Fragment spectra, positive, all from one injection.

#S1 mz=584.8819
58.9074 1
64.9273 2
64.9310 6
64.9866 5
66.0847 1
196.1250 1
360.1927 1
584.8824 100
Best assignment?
Likely inorganic or metal-containing ion. RT 1071 s.

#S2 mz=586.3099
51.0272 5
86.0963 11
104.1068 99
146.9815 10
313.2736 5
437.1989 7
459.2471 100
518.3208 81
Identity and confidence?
By mass alone: 104.1068 C5H14NO+, 86.0963 C5H12N+. Possible markers: 104.1068 (choline). No confident formula. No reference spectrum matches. RT 1072 s.

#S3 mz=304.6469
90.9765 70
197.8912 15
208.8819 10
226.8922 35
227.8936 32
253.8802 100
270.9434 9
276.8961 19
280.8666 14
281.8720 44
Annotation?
Likely inorganic or metal-containing ion. RT 1084 s.

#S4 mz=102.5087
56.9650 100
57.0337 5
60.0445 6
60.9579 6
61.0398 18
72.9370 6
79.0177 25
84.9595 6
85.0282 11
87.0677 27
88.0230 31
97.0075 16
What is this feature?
No confident formula. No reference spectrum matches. RT 1099 s.

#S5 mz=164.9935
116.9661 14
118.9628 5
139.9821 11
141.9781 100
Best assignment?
Likely inorganic or metal-containing ion. RT 1125 s.

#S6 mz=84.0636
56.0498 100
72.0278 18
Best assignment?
C4H7N2+; most likely C4H6N2 as [M+H]+. No structure assigned. The selected precursor is its M+1 isotope peak. RT 1125 s.

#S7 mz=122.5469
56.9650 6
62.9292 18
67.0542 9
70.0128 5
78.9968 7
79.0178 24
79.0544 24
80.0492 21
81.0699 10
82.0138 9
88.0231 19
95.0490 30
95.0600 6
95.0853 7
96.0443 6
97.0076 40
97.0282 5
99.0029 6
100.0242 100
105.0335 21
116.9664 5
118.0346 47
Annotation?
No confident formula. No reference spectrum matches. RT 1154 s.

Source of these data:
Source: Homo sapiens
Method: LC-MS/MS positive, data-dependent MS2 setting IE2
Material: plasma
Project: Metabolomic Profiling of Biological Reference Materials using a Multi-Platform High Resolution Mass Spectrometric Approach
